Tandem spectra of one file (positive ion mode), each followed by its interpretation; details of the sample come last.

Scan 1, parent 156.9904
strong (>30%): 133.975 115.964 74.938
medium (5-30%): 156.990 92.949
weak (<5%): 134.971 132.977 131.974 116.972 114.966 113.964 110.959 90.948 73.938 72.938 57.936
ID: Reads as inorganic or metal-containing ion. RT = 6.1 min

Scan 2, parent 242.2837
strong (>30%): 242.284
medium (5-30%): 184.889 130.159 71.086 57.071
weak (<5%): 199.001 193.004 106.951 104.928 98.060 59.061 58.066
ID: Ion formula C16H36N+; adduct and structure open. Class: Organonitrogen compounds. This scan alone may not settle the call. RT = 5.8 min

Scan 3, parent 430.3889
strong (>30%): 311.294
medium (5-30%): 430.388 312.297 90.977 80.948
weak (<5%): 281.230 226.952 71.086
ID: Ion C25H52NO4+, likely [M]+ of C25H52NO4; structure open. RT = 6.0 min.
Candidates, with the chance of each: bis(2-hydroxyethyl)-methyl-(2-octadecanoyloxyethyl)azanium, CCCCCCCCCCCCCCCCCC(=O)OCC[N+](C)(CCO)CCO as [M]+ 0.54; 2-(2-prop-2-enoxyethoxy)ethyl octadecanoate, C=CCOCCOCCOC(=O)CCCCCCCCCCCCCCCCC as [M+NH4]+ 0.04; 2-[2-[2-(methylamino)ethoxy]ethoxy]ethyl octadecanoate, CCCCCCCCCCCCCCCCCC(=O)OCCOCCOCCNC as [M+H]+ 0.03; other 0.39

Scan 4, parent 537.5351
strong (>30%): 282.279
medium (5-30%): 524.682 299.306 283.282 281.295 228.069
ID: Fragments: 299.306 C18H39N2O+, 282.279 C18H36NO+, 281.295 C18H37N2+. Tentatively N-[2-(hexadecanoylamino)ethyl]hexadecanamide, CCCCCCCCCCCCCCCC(=O)NCCNC(=O)CCCCCCCCCCCCCCC or a related isomer (C34H68N2O2, [M+H]+). RT = 4.2 min.
Candidates for C34H68N2O2 [M+H]+, with the chance of each: N-[2-(hexadecanoylamino)ethyl]hexadecanamide, CCCCCCCCCCCCCCCC(=O)NCCNC(=O)CCCCCCCCCCCCCCC 0.40; other 0.60

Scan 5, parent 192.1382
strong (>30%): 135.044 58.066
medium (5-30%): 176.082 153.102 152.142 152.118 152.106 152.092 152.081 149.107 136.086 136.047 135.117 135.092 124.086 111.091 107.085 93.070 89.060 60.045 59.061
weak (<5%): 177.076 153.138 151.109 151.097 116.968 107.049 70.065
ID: Tentative composition C12H18NO+. The call may need more than this one scan. Some main peaks are unassigned, so the spectrum may be mixed. RT = 5.8 min

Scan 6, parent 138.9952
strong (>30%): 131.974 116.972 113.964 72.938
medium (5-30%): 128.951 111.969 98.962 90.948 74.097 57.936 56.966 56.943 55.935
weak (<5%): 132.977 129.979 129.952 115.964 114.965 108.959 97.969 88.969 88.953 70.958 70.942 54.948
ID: Reads as inorganic or metal-containing ion. RT = 6.3 min

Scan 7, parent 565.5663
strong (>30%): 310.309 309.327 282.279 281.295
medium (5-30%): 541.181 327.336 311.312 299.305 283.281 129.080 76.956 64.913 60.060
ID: Tentatively N-[2-(hexadecanoylamino)ethyl]octadecanamide, CCCCCCCCCCCCCCCCCC(=O)NCCNC(=O)CCCCCCCCCCCCCCC or a related isomer (C36H72N2O2, [M+H]+). RT = 4.7 min.
Candidates for C36H72N2O2 [M+H]+, with the chance of each: N-[2-(hexadecanoylamino)ethyl]octadecanamide, CCCCCCCCCCCCCCCCCC(=O)NCCNC(=O)CCCCCCCCCCCCCCC 0.43; other 0.57

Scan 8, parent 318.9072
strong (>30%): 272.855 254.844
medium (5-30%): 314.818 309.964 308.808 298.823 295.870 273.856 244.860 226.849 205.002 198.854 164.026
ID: Reads as inorganic or metal-containing ion. RT = 6.1 min

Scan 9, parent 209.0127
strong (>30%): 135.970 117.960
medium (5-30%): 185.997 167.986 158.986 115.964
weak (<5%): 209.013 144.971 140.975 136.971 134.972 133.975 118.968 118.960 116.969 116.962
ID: Reads as inorganic or metal-containing ion. RT = 6.1 min

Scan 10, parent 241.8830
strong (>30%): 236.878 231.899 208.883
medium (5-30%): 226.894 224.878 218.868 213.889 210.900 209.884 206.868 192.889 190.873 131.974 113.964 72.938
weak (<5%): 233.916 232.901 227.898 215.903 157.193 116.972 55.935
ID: Reads as inorganic or metal-containing ion. RT = 6.1 min

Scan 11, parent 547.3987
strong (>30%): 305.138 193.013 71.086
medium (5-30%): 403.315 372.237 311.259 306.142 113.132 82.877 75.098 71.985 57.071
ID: Assigned ions: 305.138 C17H21O5+, 193.013 C9H5O5+, 71.086 C5H11+, 57.071 C4H9+. Ion C33H55O6+, likely [M+H]+ of C33H54O6; structure open. Class: Benzene and substituted derivatives. RT = 3.6 min.
Candidates for C33H54O6 [M+H]+, with the chance of each: Tris(2-ethylhexyl)trimellitate, CCCCC(CC)COC(=O)c1ccc(C(=O)OCC(CC)CCCC)c(C(=O)OCC(CC)CCCC)c1 0.30; tris(6-methylheptyl) benzene-1,2,4-tricarboxylate, CC(C)CCCCCOC(=O)c1ccc(C(=O)OCCCCCC(C)C)c(C(=O)OCCCCCC(C)C)c1 0.12; trioctyl benzene-1,2,4-tricarboxylate, CCCCCCCCOC(=O)c1ccc(C(=O)OCCCCCCCC)c(C(=O)OCCCCCCCC)c1 0.11; tris(2-ethylhexyl) benzene-1,2,3-tricarboxylate, CCCCC(CC)COC(=O)c1cccc(C(=O)OCC(CC)CCCC)c1C(=O)OCC(CC)CCCC 0.04; tris(6-methylheptyl) benzene-1,2,3-tricarboxylate, CC(C)CCCCCOC(=O)c1cccc(C(=O)OCCCCCC(C)C)c1C(=O)OCCCCCC(C)C 0.04; other 0.39

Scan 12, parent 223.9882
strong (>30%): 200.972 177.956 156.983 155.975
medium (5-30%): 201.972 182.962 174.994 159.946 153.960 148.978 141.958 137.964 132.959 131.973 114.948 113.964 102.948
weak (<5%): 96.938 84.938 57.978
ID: Reads as inorganic or metal-containing ion. RT = 6.2 min

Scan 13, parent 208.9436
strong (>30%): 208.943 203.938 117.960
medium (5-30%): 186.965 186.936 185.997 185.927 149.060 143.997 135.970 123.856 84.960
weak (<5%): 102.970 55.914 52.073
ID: Reads as inorganic or metal-containing ion. RT = 6.4 min

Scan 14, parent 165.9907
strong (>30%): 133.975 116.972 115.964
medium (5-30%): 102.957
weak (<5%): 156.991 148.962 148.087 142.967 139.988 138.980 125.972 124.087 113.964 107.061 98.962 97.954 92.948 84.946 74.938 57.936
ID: Reads as inorganic or metal-containing ion. RT = 6.0 min

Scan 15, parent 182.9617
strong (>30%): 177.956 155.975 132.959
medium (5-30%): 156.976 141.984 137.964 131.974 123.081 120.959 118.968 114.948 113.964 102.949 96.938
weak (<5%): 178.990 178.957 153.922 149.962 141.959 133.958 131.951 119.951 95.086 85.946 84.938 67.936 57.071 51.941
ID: Reads as inorganic or metal-containing ion. RT = 2.6 min

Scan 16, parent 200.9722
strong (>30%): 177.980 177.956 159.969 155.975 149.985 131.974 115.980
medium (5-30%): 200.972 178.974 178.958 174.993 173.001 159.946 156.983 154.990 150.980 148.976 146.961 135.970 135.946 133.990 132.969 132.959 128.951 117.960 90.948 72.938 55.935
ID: Reads as inorganic or metal-containing ion. RT = 6.3 min

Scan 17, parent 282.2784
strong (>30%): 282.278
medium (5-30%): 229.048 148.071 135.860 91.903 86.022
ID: Tentative composition C18H36NO+. RT = 5.0 min

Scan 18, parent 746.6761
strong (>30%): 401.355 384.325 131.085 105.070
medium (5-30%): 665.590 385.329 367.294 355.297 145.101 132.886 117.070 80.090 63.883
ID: Unassigned. RT = 3.0 min

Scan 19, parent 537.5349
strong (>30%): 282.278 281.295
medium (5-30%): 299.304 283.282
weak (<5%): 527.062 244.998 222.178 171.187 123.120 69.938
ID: Peaks explained: 282.278 C18H36NO+, 281.295 C18H37N2+. Tentatively N-[2-(hexadecanoylamino)ethyl]hexadecanamide, CCCCCCCCCCCCCCCC(=O)NCCNC(=O)CCCCCCCCCCCCCCC or a related isomer (C34H68N2O2, [M+H]+). Class: Fatty Acyls. RT = 3.2 min.
Candidates for C34H68N2O2 [M+H]+, with the chance of each: N-[2-(hexadecanoylamino)ethyl]hexadecanamide, CCCCCCCCCCCCCCCC(=O)NCCNC(=O)CCCCCCCCCCCCCCC 0.39; other 0.61

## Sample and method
Organism listed for the study: Rattus norvegicus
Instrument: Q Exactive
Method: wash method
Title: ONR Primary - Stool and Plasma
